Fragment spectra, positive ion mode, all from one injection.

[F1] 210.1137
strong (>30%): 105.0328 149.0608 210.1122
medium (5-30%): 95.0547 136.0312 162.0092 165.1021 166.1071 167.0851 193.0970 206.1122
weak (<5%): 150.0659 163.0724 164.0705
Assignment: The ion is C11H16NO3+. This scan alone may not settle the call. RT = 1.5 min

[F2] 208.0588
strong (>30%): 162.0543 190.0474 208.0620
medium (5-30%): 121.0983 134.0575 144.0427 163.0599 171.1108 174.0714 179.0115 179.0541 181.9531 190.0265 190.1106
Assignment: Neutral losses: H2O to 190.0474, CH2O2 to 162.0543, CH2O2 + H2O to 144.0427, C2H2O3 to 134.0575. RT = 0.7 min

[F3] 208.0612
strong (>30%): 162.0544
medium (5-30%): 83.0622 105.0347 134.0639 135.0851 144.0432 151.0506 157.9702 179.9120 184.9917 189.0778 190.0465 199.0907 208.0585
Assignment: Best ion formula, uncertain: C10H10NO4+. Confidence 0.88. RT = 0.7 min.
Peak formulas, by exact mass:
162.0544 C9H8NO2+ loss of CH2O2
208.0585 C10H10NO4+ (precursor)

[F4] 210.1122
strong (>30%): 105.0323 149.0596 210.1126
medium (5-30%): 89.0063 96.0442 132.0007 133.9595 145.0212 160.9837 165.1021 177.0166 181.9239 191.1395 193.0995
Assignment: Ion C11H16NO3+, likely [M+H]+ of C11H15NO3; structure open. Confidence 0.78. RT = 1.4 min.
Peak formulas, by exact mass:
96.0442 C5H6NO+ loss of C6H10O2
105.0323 C7H5O+ loss of C4H11NO2
149.0596 C9H9O2+ loss of C2H7NO
210.1126 C11H16NO3+ (precursor)

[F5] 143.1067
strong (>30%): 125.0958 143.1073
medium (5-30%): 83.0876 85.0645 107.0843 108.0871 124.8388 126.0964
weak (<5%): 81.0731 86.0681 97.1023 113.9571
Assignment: Ion C8H15O2+, likely [M+H]+ of C8H14O2; structure open. This scan alone may not settle the call. Confidence 0.74. RT = 0.9 min.
Peak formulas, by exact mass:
85.0645 C5H9O+ loss of C3H6O
125.0958 C8H13O+ loss of H2O
143.1073 C8H15O2+ (precursor)

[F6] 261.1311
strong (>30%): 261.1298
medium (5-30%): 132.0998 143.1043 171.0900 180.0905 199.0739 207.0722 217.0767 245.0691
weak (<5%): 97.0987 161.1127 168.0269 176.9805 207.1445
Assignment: Best ion formula, uncertain: C10H22NaO6+. Another ion of the same compound would help confirm this. RT = 0.9 min

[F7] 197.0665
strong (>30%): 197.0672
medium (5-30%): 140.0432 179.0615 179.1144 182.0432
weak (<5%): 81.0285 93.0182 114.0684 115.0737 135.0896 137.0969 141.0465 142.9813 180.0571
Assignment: The ion is C7H9N4O3+. This scan alone may not settle the call. RT = 0.7 min

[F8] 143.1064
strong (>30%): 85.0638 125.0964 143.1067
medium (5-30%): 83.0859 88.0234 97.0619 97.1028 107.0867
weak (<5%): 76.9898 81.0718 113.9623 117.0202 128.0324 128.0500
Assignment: Ion C8H15O2+, likely [M+H]+ of C8H14O2; structure open. This scan alone may not settle the call. Confidence 0.74. RT = 0.9 min.
Peak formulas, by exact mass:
83.0859 C6H11+ loss of C2H4O2
85.0638 C5H9O+ loss of C3H6O
125.0964 C8H13O+ loss of H2O
143.1067 C8H15O2+ (precursor)

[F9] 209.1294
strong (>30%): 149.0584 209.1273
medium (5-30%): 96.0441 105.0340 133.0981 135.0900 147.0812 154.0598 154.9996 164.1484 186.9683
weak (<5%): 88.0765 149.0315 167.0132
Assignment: Best ion formula, uncertain: C11H17N2O2+. This scan alone may not settle the call. RT = 1.3 min

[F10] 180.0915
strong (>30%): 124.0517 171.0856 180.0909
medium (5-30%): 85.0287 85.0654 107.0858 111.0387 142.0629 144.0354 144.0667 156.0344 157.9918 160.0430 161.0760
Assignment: By mass alone: 107.0858 C8H11+, 85.0654 C5H9O+. RT = 1.0 min

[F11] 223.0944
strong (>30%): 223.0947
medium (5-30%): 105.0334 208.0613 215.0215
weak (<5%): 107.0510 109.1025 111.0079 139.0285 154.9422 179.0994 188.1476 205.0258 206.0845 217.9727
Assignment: Best ion formula, uncertain: C10H16NaO4+. This scan alone may not settle the call. RT = 1.5 min

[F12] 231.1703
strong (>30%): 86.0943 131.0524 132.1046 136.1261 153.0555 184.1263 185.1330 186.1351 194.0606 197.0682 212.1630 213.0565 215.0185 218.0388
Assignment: Unassigned. RT = 0.9 min

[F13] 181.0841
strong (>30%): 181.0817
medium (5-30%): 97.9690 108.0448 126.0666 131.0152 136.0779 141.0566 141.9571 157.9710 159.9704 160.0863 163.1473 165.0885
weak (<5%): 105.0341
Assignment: Likely inorganic or metal-containing ion. This scan alone may not settle the call. Confidence 0.77. RT = 1.0 min

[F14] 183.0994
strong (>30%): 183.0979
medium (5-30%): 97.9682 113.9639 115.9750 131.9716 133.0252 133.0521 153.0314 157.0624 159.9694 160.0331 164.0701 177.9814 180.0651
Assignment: Likely inorganic or metal-containing ion. This scan alone may not settle the call. Confidence 0.78. RT = 0.9 min

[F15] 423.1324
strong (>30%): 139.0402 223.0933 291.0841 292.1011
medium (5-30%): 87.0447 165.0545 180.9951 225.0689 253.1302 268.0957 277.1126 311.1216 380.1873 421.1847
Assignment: By mass alone: 87.0447 C4H7O2+. RT = 1.6 min

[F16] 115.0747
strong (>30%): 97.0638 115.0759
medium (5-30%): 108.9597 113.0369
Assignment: The ion is C6H11O2+. This scan alone may not settle the call. Confidence 0.98. RT = 0.8 min.
Peak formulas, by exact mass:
97.0638 C6H9O+ loss of H2O
115.0759 C6H11O2+ (precursor)

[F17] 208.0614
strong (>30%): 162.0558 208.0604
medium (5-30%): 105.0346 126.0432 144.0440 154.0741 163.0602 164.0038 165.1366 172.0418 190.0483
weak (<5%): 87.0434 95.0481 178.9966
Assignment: The ion is C10H10NO4+. This scan alone may not settle the call. RT = 0.7 min

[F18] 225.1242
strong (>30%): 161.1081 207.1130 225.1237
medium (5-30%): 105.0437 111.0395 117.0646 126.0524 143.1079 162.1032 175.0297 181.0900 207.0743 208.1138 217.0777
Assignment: Best ion formula, uncertain: C11H17N2O3+. RT = 1.0 min

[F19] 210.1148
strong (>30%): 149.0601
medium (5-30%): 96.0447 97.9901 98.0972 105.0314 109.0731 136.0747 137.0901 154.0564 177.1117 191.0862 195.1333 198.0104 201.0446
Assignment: By mass alone: 98.0972 C6H12N+, 96.0447 C5H6NO+. RT = 1.3 min

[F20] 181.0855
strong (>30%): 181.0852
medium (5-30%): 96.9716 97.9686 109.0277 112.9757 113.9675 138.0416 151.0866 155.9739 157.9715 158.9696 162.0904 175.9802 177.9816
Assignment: Best ion formula, uncertain: C10H13O3+. This scan alone may not settle the call. RT = 1.1 min

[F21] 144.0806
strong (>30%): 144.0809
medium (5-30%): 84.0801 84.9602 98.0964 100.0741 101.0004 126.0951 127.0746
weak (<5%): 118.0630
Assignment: Best ion formula, uncertain: C10H10N+. Another ion of the same compound would help confirm this. RT = 1.2 min

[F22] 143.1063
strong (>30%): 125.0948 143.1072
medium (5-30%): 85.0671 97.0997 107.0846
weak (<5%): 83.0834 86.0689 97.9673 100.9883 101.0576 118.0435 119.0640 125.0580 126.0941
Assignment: The ion is C8H15O2+. This scan alone may not settle the call. RT = 1.0 min

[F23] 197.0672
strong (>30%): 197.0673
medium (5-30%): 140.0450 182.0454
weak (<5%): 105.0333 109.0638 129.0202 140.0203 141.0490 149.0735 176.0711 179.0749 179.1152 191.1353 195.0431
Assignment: [M+H]+ of C7H8N4O3; best candidate, uncertain: 1,7-dimethyluric acid, Cn1c(=O)[nH]c2[nH]c(=O)n(C)c2c1=O. Class: Imidazopyrimidines. Confidence 0.58. RT = 0.8 min.
Candidates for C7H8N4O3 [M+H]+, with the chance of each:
58% 1,7-dimethyluric acid, Cn1c(=O)[nH]c2[nH]c(=O)n(C)c2c1=O
14% 1,9-dimethyluric acid, Cn1c(=O)[nH]c2c([nH]c(=O)n2C)c1=O
28% none of these
Peak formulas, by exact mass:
140.0450 C5H6N3O2+ loss of C2H3NO
197.0673 C7H9N4O3+ (precursor)

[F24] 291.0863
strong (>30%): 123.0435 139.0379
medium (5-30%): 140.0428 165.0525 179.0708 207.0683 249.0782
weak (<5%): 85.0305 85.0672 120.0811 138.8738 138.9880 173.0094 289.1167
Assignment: [M+H]+ of C15H14O6; a weak lead is epicatechin, Oc1cc(O)c2c(c1)OC(c1ccc(O)c(O)c1)C(O)C2 or something close to it. This scan alone may not settle the call. Confidence 0.51. RT = 1.5 min.
Candidates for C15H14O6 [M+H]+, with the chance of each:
23% epicatechin, Oc1cc(O)c2c(c1)OC(c1ccc(O)c(O)c1)C(O)C2
10% 2-(2,3-dihydroxyphenyl)-3,4-dihydro-2H-chromene-3,5,7-triol, Oc1cc(O)c2c(c1)OC(c1cccc(O)c1O)C(O)C2
4% O=C1C=CC(C2Oc3cc(O)cc(O)c3CC2O)CC1=O
63% none of these
Peak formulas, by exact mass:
123.0435 C7H7O2+ loss of C8H8O4
139.0379 C7H7O3+ loss of C8H8O3
179.0708 C10H11O3+ loss of C5H4O3

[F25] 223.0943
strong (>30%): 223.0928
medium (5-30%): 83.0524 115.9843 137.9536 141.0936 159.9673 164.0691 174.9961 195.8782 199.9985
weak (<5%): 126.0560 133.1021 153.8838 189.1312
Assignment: Best ion formula, uncertain: C10H16NaO4+. This scan alone may not settle the call. RT = 1.5 min

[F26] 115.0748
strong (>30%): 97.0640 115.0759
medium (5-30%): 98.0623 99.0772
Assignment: Best ion formula, uncertain: C6H11O2+. Confidence 0.54. RT = 0.8 min.
Candidates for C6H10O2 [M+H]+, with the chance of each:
11% Gamma-Caprolactone, CCC1CCC(=O)O1
89% none of these
Peak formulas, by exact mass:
97.0640 C6H9O+ loss of H2O
115.0759 C6H11O2+ (precursor)

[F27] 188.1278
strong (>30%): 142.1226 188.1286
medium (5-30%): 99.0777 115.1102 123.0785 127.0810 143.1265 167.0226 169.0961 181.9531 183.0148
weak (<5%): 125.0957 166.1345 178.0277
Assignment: Ion C9H18NO3+, likely [M+H]+ of C9H17NO3; structure open. RT = 1.7 min

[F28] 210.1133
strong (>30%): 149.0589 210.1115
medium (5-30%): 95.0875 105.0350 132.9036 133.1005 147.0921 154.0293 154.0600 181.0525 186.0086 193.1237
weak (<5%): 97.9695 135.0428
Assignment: The ion is C11H16NO3+. Class: Benzene and substituted derivatives. This scan alone may not settle the call. Confidence 0.98. RT = 1.3 min.
Peak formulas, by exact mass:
133.1005 C10H13+ loss of CH3NO3
149.0589 C9H9O2+ loss of C2H7NO
210.1115 C11H16NO3+ (precursor)

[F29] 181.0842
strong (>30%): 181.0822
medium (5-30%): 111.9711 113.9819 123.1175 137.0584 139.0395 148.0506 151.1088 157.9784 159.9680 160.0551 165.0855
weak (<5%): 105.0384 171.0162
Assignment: Likely inorganic or metal-containing ion. This scan alone may not settle the call. Confidence 0.74. RT = 1.1 min

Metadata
Sample origin: Homo sapiens
Acquired on: maXis
Material: feces
Project: Danone fermentation study
Repository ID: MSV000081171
